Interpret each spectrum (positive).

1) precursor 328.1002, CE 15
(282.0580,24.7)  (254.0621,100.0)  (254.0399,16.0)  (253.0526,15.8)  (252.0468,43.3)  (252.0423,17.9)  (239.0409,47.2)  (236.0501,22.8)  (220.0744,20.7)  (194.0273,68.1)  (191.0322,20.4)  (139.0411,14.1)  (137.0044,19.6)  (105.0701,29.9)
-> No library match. Formula: undetermined. Mass differences fit C2H6O to 282.0580. Low-mass fragments fit 105.0701 C8H9+. Retention time: 6.7 min.

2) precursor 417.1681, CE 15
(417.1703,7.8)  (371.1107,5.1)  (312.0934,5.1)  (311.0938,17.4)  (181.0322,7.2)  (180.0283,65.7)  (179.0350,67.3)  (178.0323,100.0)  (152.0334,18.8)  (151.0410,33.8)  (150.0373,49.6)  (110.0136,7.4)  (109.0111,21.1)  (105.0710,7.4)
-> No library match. Formula candidates: C18H29N2O7S+ 0.16. Low-mass fragments fit 105.0710 C8H9+. Retention time: 6.5 min.

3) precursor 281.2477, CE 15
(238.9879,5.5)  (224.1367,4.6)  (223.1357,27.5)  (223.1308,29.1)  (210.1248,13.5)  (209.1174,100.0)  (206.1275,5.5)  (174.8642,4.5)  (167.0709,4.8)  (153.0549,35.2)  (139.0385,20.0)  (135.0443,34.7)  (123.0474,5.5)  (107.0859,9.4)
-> Tentative composition C18H33O2+. This ion alone may not settle the call. Much of the strong signal is not assigned to this ion. Retention time: 7.7 min.

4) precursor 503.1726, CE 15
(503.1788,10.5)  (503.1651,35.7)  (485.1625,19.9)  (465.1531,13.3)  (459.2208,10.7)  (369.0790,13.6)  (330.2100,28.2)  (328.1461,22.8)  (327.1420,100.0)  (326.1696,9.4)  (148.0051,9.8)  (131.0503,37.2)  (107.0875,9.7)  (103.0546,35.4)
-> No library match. Formula: undetermined. Mass differences fit H2O to 485.1625, C6H8O6 to 327.1420. Low-mass fragments fit 103.0546 C8H7+. Retention time: 6.8 min.

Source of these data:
MS platform: Waters SYNAPT G2-S
